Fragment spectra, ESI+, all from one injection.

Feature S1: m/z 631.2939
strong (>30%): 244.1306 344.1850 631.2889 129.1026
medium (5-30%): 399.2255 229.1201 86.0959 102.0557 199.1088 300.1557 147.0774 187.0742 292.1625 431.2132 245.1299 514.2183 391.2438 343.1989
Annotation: Ion formula probably C26H43N6O12+. Estimated probability 0.68. Retention 1.9 min.
Fragment ions: 631.2889 C26H43N6O12+ (precursor) | 300.1557 C13H22N3O5+ | 292.1625 C10H22N5O5+ | 245.1299 C14H17N2O2+ | 229.1201 C11H13N6+ | 199.1088 C9H15N2O3+ | 147.0774 C5H11N2O3+ | 129.1026 C6H13N2O+ | 102.0557 C4H8NO2+ | 86.0959 C5H12N+

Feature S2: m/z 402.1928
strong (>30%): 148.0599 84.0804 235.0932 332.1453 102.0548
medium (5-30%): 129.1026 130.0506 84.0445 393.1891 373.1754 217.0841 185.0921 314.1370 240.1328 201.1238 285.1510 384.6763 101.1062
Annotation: Fragments with one fitting formula: 130.0506 C5H8NO3+, 129.1026 C6H13N2O+, 102.0548 C4H8NO2+, 84.0804 C5H10N+, 84.0445 C4H6NO+. Often a marker: 84.0804 (lysine or pipecolate immonium), 84.0445 (glutamate or glutamine fragment); isomers are possible. Retention 0.7 min.

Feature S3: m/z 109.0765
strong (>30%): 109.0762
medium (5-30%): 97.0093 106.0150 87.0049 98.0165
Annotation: Ion formula probably C6H9N2+. This scan alone may not settle the call. Retention 8.1 min.

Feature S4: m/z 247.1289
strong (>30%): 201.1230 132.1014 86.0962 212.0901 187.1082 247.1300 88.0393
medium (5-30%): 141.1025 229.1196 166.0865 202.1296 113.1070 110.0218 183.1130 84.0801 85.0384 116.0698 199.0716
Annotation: Ion C10H19N2O5+, likely [M+H]+ of C10H18N2O5; structure open. Likely class: Carboxylic acids and derivatives. Estimated probability 0.96. Retention 0.6 min.
Candidates for C10H18N2O5 [M+H]+, with the chance of each: aspartylleucine, CC(C)CC(NC(=O)C(N)CC(=O)O)C(=O)O 30% | Asp-Ile, CCC(C)C(NC(=O)C(N)CC(=O)O)C(=O)O 23% | other 47%
Fragment ions: 247.1300 C10H19N2O5+ (precursor) | 229.1196 C10H17N2O4+ (H2O lost) | 201.1230 C9H17N2O3+ (CH2O2 lost) | 199.0716 C8H11N2O4+ (C2H8O lost) | 187.1082 C8H15N2O3+ (C2H4O2 lost) | 183.1130 C9H15N2O2+ (CH2O2 + H2O lost) | 166.0865 C9H12NO2+ (CH7NO3 lost) | 141.1025 C7H13N2O+ (C3H6O4 lost) | 132.1014 C6H14NO2+ (C4H5NO3 lost) | 116.0698 C5H10NO2+ (C5H9NO3 lost) | 113.1070 C6H13N2+ (C4H6O5 lost) | 88.0393 C3H6NO2+ (C7H13NO3 lost) | 86.0962 C5H12N+ (C5H7NO5 lost) | 84.0801 C5H10N+ (C5H9NO5 lost)

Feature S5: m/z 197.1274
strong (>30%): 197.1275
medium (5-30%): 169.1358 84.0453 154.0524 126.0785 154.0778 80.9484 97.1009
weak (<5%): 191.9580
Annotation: Ion formula probably C10H17N2O2+. This scan alone may not settle the call. Retention 6.3 min.

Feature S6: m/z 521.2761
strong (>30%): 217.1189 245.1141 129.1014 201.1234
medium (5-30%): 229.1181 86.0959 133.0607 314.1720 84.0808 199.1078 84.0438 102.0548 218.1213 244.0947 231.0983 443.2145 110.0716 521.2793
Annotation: Fragments with one fitting formula: 102.0548 C4H8NO2+, 86.0959 C5H12N+, 84.0808 C5H10N+, 84.0438 C4H6NO+. Often a marker: 86.0959 (leucine or isoleucine immonium); isomers are possible. Retention 2.3 min.

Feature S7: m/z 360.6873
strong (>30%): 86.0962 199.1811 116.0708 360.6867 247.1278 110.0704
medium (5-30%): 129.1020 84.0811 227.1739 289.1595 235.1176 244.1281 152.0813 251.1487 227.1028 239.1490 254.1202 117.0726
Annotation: Fragments with one fitting formula: 152.0813 C7H10N3O+, 116.0708 C5H10NO2+, 86.0962 C5H12N+, 84.0811 C5H10N+. Often a marker: 86.0962 (leucine or isoleucine immonium), 84.0811 (lysine or pipecolate immonium); isomers are possible. Retention 1.4 min.

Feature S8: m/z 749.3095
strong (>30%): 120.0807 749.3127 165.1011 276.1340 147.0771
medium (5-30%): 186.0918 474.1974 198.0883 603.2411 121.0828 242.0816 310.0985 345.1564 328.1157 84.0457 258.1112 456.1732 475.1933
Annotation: Ion C32H45N8O13+, likely [M+H]+ of C32H44N8O13; structure open. Estimated probability 0.85. Retention 1.3 min.
Candidates, with the chance of each: C=C(NC(=O)C(CCC(N)=O)NC(=O)C(N)Cc1ccccc1)C(=O)NC(CCC(=O)O)C(=O)NC(CCC(=O)O)C(=O)NC(CCC(N)=O)C(=O)O as [M+H]+ (in silico) 16% | NC(=O)CCC(NC(=O)C(CCC(=O)O)NC(=O)C(CCC(=O)O)NC(=O)C(CO)NC(=O)C(CCC(N)=O)NC(=O)C(N)Cc1ccccc1)C(=O)O as [M+H-H2O]+ 10% | other 74%
Fragment ions: 749.3127 C32H45N8O13+ (precursor) | 276.1340 C14H18N3O3+ | 242.0816 C14H12NO3+ | 198.0883 C8H12N3O3+ | 186.0918 C12H12NO+ | 165.1011 C7H11N5+• | 147.0771 C5H11N2O3+ | 120.0807 C8H10N+

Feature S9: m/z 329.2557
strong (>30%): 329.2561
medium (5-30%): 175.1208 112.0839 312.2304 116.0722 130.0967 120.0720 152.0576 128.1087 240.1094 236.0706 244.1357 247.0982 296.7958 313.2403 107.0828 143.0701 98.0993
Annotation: Composition C16H33N4O3+; not identified further. This scan alone may not settle the call. Retention 3.1 min.

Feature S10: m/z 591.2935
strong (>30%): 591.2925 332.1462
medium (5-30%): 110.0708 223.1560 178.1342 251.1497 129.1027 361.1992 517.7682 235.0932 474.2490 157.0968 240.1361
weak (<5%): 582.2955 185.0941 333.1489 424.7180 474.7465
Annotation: Fragments with one fitting formula: 129.1027 C6H13N2O+, 110.0708 C5H8N3+. Often a marker: 110.0708 (histidine immonium); isomers are possible. Retention 1.3 min.

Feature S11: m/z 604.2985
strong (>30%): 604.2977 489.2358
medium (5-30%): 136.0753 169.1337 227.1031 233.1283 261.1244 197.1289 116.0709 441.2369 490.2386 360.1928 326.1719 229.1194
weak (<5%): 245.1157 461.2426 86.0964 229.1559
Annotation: Likely beta-casochemotide-1, CC(C)C(NC(=O)C1CCCN1C(=O)C(N)Cc1ccc(O)cc1)C(=O)NC(CCC(=O)O)C(=O)N1CCCC1C(=O)O or a close isomer (C29H41N5O9, [M+H]+). Likely class: Polypeptides. Estimated probability 0.76. Retention 2.4 min.
Candidates for C29H41N5O9 [M+H]+, with the chance of each: beta-casochemotide-1, CC(C)C(NC(=O)C1CCCN1C(=O)C(N)Cc1ccc(O)cc1)C(=O)NC(CCC(=O)O)C(=O)N1CCCC1C(=O)O 76% | other 24%
Fragment ions: 604.2977 C29H42N5O9+ (precursor) | 489.2358 C24H33N4O7+ (C5H9NO2 lost) | 461.2426 C28H33N2O4+ (CH9N3O5 lost) | 360.1928 C19H26N3O4+ | 326.1719 C15H24N3O5+ | 261.1244 C14H17N2O3+ | 233.1283 C13H17N2O2+ | 229.1559 C11H21N2O3+ | 229.1194 C10H17N2O4+ | 227.1031 C10H15N2O4+ | 197.1289 C10H17N2O2+ | 169.1337 C9H17N2O+ | 136.0753 C8H10NO+ | 116.0709 C5H10NO2+ | 86.0964 C5H12N+

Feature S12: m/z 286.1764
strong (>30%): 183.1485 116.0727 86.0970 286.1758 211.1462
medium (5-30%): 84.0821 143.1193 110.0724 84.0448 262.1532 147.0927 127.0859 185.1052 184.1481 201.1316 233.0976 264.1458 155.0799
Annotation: Ion formula probably C13H24N3O4+. This scan alone may not settle the call. Retention 1.4 min.

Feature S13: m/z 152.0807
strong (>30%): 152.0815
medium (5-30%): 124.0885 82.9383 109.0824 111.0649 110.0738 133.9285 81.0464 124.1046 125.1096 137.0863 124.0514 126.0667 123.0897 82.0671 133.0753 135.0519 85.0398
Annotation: Fragments with one fitting formula: 85.0398 C3H5N2O+. Retention 9.3 min.

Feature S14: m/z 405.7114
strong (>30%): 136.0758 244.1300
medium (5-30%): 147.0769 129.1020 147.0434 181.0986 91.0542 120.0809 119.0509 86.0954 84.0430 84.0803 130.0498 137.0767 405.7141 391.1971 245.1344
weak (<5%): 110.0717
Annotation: Fragments with one fitting formula: 130.0498 C5H8NO3+, 120.0809 C8H10N+, 91.0542 C7H7+, 86.0954 C5H12N+, 84.0803 C5H10N+. Retention 2.3 min.

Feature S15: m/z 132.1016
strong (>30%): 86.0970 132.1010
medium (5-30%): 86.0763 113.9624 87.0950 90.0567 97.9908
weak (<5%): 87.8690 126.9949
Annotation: Ion C6H14NO2+, likely [M+H]+ of C6H13NO2; structure open. Likely class: Carboxylic acids and derivatives. This scan alone may not settle the call. Estimated probability 0.88. Retention 4.3 min.
Candidates for C6H13NO2 [M+H]+, with the chance of each: Leucine, CC(C)CC(N)C(=O)O 28% | other 72%
Fragment ions: 132.1010 C6H14NO2+ (precursor) | 86.0970 C5H12N+ (CH2O2 lost)

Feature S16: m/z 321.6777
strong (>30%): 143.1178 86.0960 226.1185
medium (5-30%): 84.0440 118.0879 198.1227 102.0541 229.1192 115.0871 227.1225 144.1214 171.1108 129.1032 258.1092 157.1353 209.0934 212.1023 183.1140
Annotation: Fragments with one fitting formula: 115.0871 C5H11N2O+, 102.0541 C4H8NO2+, 86.0960 C5H12N+, 84.0440 C4H6NO+. Often a marker: 86.0960 (leucine or isoleucine immonium), 84.0440 (glutamate or glutamine fragment); isomers are possible. Retention 2.5 min.

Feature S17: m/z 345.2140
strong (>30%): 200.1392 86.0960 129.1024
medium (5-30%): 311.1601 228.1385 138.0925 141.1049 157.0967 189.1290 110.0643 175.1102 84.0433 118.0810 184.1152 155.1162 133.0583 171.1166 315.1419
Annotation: Ion formula probably C15H29N4O5+. This spectrum alone may not be enough to confirm it. Estimated probability 0.59. Retention 2.0 min.
Fragment ions: 228.1385 C13H16N4+• | 200.1392 C9H18N3O2+ (C6H11NO3 lost) | 175.1102 C10H13N3+• | 171.1166 C13H15+ (C2H14N4O5 lost) | 157.0967 C7H13N2O2+ (C8H16N2O3 lost) | 129.1024 C6H13N2O+ | 86.0960 C5H12N+

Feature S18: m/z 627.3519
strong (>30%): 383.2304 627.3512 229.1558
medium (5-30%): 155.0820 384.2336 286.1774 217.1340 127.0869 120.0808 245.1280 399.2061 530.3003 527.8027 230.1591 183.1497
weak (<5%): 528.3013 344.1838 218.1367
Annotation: Likely Isoleucine, L-prolyl-phenylalanyl-prolylglycyl-prolyl-, CCC(C)C(NC(=O)C1CCCN1C(=O)CNC(=O)C1CCCN1C(=O)C(Cc1ccccc1)NC(=O)C1CCCN1)C(=O)O or a close isomer (C32H46N6O7, [M+H]+). Likely class: Polypeptides. Estimated probability 0.70. Retention 2.7 min.
Candidates for C32H46N6O7 [M+H]+, with the chance of each: Isoleucine, L-prolyl-phenylalanyl-prolylglycyl-prolyl-, CCC(C)C(NC(=O)C1CCCN1C(=O)CNC(=O)C1CCCN1C(=O)C(Cc1ccccc1)NC(=O)C1CCCN1)C(=O)O 70% | CC(C)CC(NC(=O)C1CCCN1C(=O)CNC(=O)C1CCCN1C(=O)C(Cc1ccccc1)NC(=O)C1CCCN1)C(=O)O (in silico) 3% | other 27%
Fragment ions: 627.3512 C32H47N6O7+ (precursor) | 245.1280 C14H17N2O2+ | 229.1558 C11H21N2O3+ | 217.1340 C13H17N2O+ | 183.1497 C10H19N2O+ | 155.0820 C7H11N2O2+ | 127.0869 C6H11N2O+ | 120.0808 C8H10N+

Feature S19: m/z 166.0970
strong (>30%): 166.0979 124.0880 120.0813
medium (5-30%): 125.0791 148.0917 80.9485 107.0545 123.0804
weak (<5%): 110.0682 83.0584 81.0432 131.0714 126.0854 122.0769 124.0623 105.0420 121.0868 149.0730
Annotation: Composition C8H12N3O+; not identified further. This scan alone may not settle the call. Retention 9.8 min.

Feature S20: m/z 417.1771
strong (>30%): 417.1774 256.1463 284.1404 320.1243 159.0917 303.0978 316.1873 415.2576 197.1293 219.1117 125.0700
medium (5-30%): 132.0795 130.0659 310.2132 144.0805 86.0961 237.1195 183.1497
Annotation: Likely O=C(O)CC(NC(=O)C(Cc1c[nH]c2ccccc12)NC(=O)C1CCCN1)C(=O)O or a close isomer (C20H24N4O6, [M+H]+). Estimated probability 0.78. Retention 1.7 min.
Candidates for C20H24N4O6 [M+H]+, with the chance of each: O=C(O)CC(NC(=O)C(Cc1c[nH]c2ccccc12)NC(=O)C1CCCN1)C(=O)O 78% | other 22%
Fragment ions: 417.1774 C20H25N4O6+ (precursor) | 320.1243 C15H18N3O5+ (C5H7NO lost) | 316.1873 C17H24N4O2+• | 303.0978 C15H15N2O5+ (C5H10N2O lost) | 284.1404 C16H18N3O2+ (C4H7NO4 lost) | 256.1463 C17H20O2+• | 237.1195 C7H17N4O5+ (C13H8O lost) | 219.1117 C12H15N2O2+ (C8H10N2O4 lost) | 197.1293 C10H17N2O2+ | 183.1497 C10H19N2O+ | 159.0917 C10H11N2+ | 144.0805 C10H10N+ | 130.0659 C9H8N+ | 125.0700 C6H9N2O+ | 86.0961 C5H12N+

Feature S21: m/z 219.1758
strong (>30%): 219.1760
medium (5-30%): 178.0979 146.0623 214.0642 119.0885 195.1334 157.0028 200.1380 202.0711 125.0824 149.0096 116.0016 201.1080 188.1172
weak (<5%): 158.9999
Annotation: Ion formula probably C15H23O+. This scan alone may not settle the call. Retention 5.1 min.

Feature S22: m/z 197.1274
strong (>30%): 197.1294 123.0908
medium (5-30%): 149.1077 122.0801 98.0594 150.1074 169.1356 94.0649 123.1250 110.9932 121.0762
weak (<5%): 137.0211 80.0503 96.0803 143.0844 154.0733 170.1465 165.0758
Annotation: Ion C10H17N2O2+, likely [M+H]+ of C10H16N2O2; structure open. This scan alone may not settle the call. Estimated probability 0.80. Retention 3.1 min.
Fragment ions: 197.1294 C10H17N2O2+ (precursor) | 154.0733 C7H10N2O2+• | 149.1077 C9H13N2+ (CH4O2 lost) | 123.0908 C7H11N2+ (C3H6O2 lost) | 121.0762 C7H9N2+ (C3H8O2 lost) | 98.0594 C5H8NO+ (C5H9NO lost) | 96.0803 C6H10N+ (C4H7NO2 lost) | 94.0649 C6H8N+ (C4H9NO2 lost) | 80.0503 C5H6N+ (C5H11NO2 lost)

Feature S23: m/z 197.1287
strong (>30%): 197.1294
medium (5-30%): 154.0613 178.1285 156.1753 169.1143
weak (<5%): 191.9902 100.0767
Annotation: Ion formula probably C10H17N2O2+. This scan alone may not settle the call. Retention 5.7 min.

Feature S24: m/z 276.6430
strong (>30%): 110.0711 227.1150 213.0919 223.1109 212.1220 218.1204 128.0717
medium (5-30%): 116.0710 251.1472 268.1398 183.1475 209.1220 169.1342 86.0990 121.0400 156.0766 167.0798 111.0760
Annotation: Unknown. Retention 1.8 min.

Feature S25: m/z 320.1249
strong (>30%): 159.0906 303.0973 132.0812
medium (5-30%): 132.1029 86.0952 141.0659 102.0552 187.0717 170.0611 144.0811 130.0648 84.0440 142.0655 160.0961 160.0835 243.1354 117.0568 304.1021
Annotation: Composition C15H18N3O5+; not identified further. Likely class: Carboxylic acids and derivatives. Estimated probability 0.94. Retention 0.7 min.
Fragment ions: 303.0973 C15H15N2O5+ (NH3 lost) | 187.0717 C7H11N2O4+ (C8H7NO lost) | 170.0611 C11H8NO+ (C4H10N2O4 lost) | 144.0811 C10H10N+ (C5H8N2O5 lost) | 142.0655 C10H8N+ (C5H10N2O5 lost) | 141.0659 C6H9N2O2+ (C9H9NO3 lost) | 132.0812 C9H10N+ (C6H8N2O5 lost) | 130.0648 C9H8N+ (C6H10N2O5 lost) | 102.0552 C4H8NO2+ | 84.0440 C4H6NO+

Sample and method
Source: Escherichia coli
Instrument: maXis 4G
Preparation in this study: Direct injection of untreated culture supernatant (no SPE) on a maXis 4G QTOF mass spectrometer.
Setting: American Gut bloom isolates
Extract: untreated, no SPE
Material: culture supernatant
Method: direct injection, maXis 4G
Project: AMG Bloom Attack untreated supernatant
MassIVE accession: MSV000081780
